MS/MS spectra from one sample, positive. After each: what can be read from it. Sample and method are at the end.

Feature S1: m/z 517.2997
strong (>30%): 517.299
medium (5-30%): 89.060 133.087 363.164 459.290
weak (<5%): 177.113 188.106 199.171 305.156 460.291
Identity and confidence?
Low-mass fragments fit 89.060 C4H9O2+. Possible markers: 89.060 (polyethylene glycol unit). No formula scored well. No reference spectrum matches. Eluted at 4.3 min.

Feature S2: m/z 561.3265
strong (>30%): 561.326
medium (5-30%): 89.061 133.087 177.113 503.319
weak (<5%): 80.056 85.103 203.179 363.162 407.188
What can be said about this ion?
Ion formula probably C28H49O11+. This spectrum alone may not be enough to confirm it. Eluted at 4.3 min.

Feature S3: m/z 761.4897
strong (>30%): 171.138 [C10H19O2+]
medium (5-30%): 89.060 [C4H9O2+] 133.086 [C6H13O3+] 172.142
weak (<5%): 177.112 [C8H17O4+] 215.163 [C12H23O3+]
Best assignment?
[M+H]+ of C36H72O16; best candidate, uncertain: CCCCCCCC(=O)OCCOCCOCCOCCOCCOCCOCCOCCOCCOCCOCCOCCOCCOCCO. Class: Fatty Acyls. Eluted at 3.7 min.
Ranked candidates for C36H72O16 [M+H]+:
  CCCCCCCC(=O)OCCOCCOCCOCCOCCOCCOCCOCCOCCOCCOCCOCCOCCOCCO 70%
  CCCCC(CC)C(=O)OCCOCCOCCOCCOCCOCCOCCOCCOCCOCCOCCOCCOCCOCCO 6%
  none of these 24%

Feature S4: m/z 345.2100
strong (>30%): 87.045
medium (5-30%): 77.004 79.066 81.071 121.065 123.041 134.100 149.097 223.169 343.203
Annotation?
Low-mass fragments fit 121.065 C8H9O+. No formula scored well. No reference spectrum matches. Eluted at 4.1 min.

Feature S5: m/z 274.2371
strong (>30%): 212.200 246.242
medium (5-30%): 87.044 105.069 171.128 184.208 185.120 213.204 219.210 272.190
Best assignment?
Neutral losses: CO to 246.242. Low-mass fragments fit 87.044 C4H7O2+. No formula scored well. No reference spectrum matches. Eluted at 4.0 min.

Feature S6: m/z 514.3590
strong (>30%): 171.138 [C10H19O2+]
medium (5-30%): 172.141 497.331 [C24H49O10+ loss of NH3]
weak (<5%): 89.060 [C4H9O2+] 133.086 [C6H13O3+] 177.112
What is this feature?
[M+NH4]+ of C24H48O10; best candidate, uncertain: CCCCCCCC(=O)OCCOCCOCCOCCOCCOCCOCCOCCO. Eluted at 3.6 min.
Ranked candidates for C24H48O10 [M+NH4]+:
  CCCCCCCC(=O)OCCOCCOCCOCCOCCOCCOCCOCCO 69%
  none of these 31%

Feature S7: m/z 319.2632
strong (>30%): 95.086 [C7H11+] 113.060 [C6H9O2+] 319.261 [precursor]
medium (5-30%): 79.055 [C6H7+] 81.070 [C6H9+] 85.029 [C4H5O2+] 87.045 95.050 [C6H7O+] 109.103 135.118
Identity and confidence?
Ion formula probably C21H35O2+. This scan alone may not settle the call. Eluted at 6.0 min.
Ranked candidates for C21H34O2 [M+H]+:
  3alpha-hydroxy-5alpha-pregnan-20-one, CC(=O)C1CCC2C3CCC4CC(O)CCC4(C)C3CCC12C 15%
  5alpha-pregnan-20beta-ol-3-one, CC(O)C1CCC2C3CCC4CC(=O)CCC4(C)C3CCC12C 3%
  none of these 82%

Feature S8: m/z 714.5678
strong (>30%): 283.264 [C18H35O2+] 414.300 [C26H40NO3+]
medium (5-30%): 158.081 [C7H12NO3+] 215.178 255.234 284.271 304.187 321.255 339.268 [C24H35O+] 415.308 [C26H41NO3+•]
What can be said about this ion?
Likely formula C44H75NO6 ([M+H]+, ion C44H76NO6+). Class: Steroids and steroid derivatives. Eluted at 8.8 min.
Ranked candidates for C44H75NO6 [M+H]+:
  CCCCCCCCC=CCCCCCCCC(=O)OC1CCC2(C)C(CCC3C2CC(O)C2(C)C(C(C)CCC(=O)NCC(=O)O)CCC32)C1 (in silico) 10%
  CCCCCCCCC=CCCCCCCCC(=O)OC1CC2C(CCC3CC(O)CCC32C)C2CCC(C(C)CCC(=O)NCC(=O)O)C12C (in silico) 3%
  none of these 87%

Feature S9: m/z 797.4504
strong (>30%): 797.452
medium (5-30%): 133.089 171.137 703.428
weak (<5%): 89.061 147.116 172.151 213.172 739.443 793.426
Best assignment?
No formula scored well. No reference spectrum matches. Eluted at 3.8 min.

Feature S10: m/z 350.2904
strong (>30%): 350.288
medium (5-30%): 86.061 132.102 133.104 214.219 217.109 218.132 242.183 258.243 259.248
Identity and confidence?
Low-mass fragments fit 132.102 C6H14NO2+. No formula scored well. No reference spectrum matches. Eluted at 3.5 min.

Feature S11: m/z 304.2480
strong (>30%): 87.044 [C4H7O2+] 304.247 [precursor]
medium (5-30%): 81.071 88.046 95.090 153.111 214.212 302.271
weak (<5%): 88.079 123.116
What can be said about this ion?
Ion formula probably C16H34NO4+. Eluted at 3.8 min.

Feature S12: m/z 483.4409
strong (>30%): 183.176 201.183 265.252 [C18H33O+]
medium (5-30%): 81.071 [C6H9+] 95.085 [C7H11+] 97.104 135.117 [C10H15+] 219.195 [C12H27O3+] 247.241 [C18H31+] 266.256
Best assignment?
Tentatively 12-dodecanoyloxyoctadecanoic acid, CCCCCCCCCCCC(=O)OC(CCCCCC)CCCCCCCCCCC(=O)O or a related isomer (C30H58O4, [M+H]+). Eluted at 9.0 min.
Ranked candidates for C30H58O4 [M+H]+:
  FAHFA 30:0, CCCCCCCCCCCC(=O)OC(CCCCCCCCC)CCCCCCCC(=O)O 10%
  12-dodecanoyloxyoctadecanoic acid, CCCCCCCCCCCC(=O)OC(CCCCCC)CCCCCCCCCCC(=O)O 10%
  10-dodecanoyloxyoctadecanoic acid, CCCCCCCCCCCC(=O)OC(CCCCCCCC)CCCCCCCCC(=O)O 4%
  none of these 76%

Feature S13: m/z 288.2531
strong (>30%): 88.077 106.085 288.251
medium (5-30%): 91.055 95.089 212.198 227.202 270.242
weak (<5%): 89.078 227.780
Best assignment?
Neutral losses: H2O to 270.242. No formula scored well. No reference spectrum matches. Eluted at 4.0 min.

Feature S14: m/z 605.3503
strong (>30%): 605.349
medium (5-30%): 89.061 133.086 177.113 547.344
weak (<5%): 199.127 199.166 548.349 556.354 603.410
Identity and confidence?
Ion formula probably C28H54NaO12+. This spectrum alone may not be enough to confirm it. Eluted at 4.3 min.

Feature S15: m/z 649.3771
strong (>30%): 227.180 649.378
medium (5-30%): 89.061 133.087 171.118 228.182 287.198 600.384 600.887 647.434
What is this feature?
No formula scored well. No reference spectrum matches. Eluted at 4.4 min.

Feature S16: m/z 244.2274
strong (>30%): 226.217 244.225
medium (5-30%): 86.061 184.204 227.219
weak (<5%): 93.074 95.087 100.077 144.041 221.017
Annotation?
Neutral losses: H2O to 226.217. Candidate ion formulas, none certain: C14H30NO2+ (score 0.59, explains 27%). Top candidate: [M+H]+ of C14H29NO2. If C14H30NO2+: fragment formulas: 226.217 C14H28NO+, 86.061 C4H8NO+. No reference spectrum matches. Eluted at 3.5 min.

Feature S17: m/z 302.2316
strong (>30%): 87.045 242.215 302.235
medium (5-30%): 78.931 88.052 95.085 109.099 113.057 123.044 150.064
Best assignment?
No formula scored well. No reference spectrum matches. Eluted at 3.2 min.

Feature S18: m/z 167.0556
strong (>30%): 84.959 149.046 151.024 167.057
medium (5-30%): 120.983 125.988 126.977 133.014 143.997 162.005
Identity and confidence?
Neutral losses: H2O to 149.046. Low-mass fragments fit 149.046 C6H5N4O+. No formula scored well. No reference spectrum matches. Eluted at 1.9 min.

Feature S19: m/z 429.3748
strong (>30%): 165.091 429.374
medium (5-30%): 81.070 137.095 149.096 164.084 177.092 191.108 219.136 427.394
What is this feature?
Low-mass fragments fit 149.096 C10H13O+, 81.070 C6H9+. No formula scored well. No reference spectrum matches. Eluted at 9.1 min.

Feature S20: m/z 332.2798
strong (>30%): 87.045 [C4H7O2+] 332.278 [precursor]
weak (<5%): 88.077 89.059 195.122 242.252 284.258 [C17H34NO2+ loss of CH4O2]
What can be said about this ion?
Ion formula probably C18H38NO4+. Eluted at 4.6 min.

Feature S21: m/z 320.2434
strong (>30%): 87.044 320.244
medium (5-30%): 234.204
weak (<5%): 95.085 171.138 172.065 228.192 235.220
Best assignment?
Low-mass fragments fit 87.044 C4H7O2+. Candidate ion formulas, none certain: C16H34NO5+ (score 0.24, explains 32%). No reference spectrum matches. Eluted at 3.1 min.

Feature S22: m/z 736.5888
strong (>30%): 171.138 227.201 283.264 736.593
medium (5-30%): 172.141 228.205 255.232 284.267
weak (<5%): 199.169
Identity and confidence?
Low-mass fragments fit 171.138 C10H19O2+. Candidate ion formulas, none certain: C47H78NO5+ (score 0.40, explains 70%). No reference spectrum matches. Eluted at 8.1 min.

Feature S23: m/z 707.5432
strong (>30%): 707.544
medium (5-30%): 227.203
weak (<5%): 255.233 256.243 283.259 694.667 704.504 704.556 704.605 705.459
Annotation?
No formula scored well. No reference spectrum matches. Eluted at 9.3 min.

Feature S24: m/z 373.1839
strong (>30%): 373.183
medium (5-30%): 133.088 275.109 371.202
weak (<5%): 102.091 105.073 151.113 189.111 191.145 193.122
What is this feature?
Neutral losses: C6H12O6 to 193.122. Low-mass fragments fit 102.091 C5H12NO+. No formula scored well. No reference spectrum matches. Eluted at 3.1 min.

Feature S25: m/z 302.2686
strong (>30%): 240.232 [C15H30NO+ loss of C2H6O2]
medium (5-30%): 212.237 [C14H30N+ loss of C3H6O3] 241.234 274.275 [C16H36NO2+ loss of CO] 275.277 282.276 302.269 [precursor]
weak (<5%): 79.054 [C6H7+] 95.087 137.132 [C10H17+]
Annotation?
Likely formula C17H35NO3 ([M+H]+, ion C17H36NO3+). Eluted at 4.7 min.

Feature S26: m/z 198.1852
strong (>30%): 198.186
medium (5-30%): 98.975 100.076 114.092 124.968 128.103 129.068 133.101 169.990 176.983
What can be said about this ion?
Likely formula C12H23NO ([M+H]+, ion C12H24NO+). Eluted at 3.3 min.

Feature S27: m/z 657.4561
strong (>30%): 657.456 [precursor]
medium (5-30%): 311.295 [C20H39O2+]
weak (<5%): 171.138 [C10H19O2+] 172.143 227.203 228.200 312.299 457.273 513.344 637.488
What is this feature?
Tentatively CCCCCCCCCCCC(=O)OCCOCCOCCOCCOCCOCCOCCOC(=O)CCCCCCC or a related isomer (C34H66O10, [M+Na]+). Another ion of the same compound would help confirm this. Eluted at 7.1 min.

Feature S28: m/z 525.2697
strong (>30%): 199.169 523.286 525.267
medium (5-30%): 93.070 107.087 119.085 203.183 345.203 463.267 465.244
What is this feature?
Low-mass fragments fit 93.070 C7H9+. No formula scored well. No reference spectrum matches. Eluted at 4.4 min.

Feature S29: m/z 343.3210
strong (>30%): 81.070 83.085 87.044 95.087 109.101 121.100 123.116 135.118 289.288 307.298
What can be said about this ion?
Ion formula probably C21H43O3+. Another ion of the same compound would help confirm this. Eluted at 6.0 min.

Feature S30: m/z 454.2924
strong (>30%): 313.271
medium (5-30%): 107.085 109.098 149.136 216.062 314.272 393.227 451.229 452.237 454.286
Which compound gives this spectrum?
Composition C21H45NO7P+; not identified further. Eluted at 4.7 min.

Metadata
Source: Homo sapiens
Instrument: maXis
Method: maXis QTOF LC-MS
Project: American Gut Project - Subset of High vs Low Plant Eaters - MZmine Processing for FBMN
Tags: Metabolomics, Feature Based Molecular Networking
Accession: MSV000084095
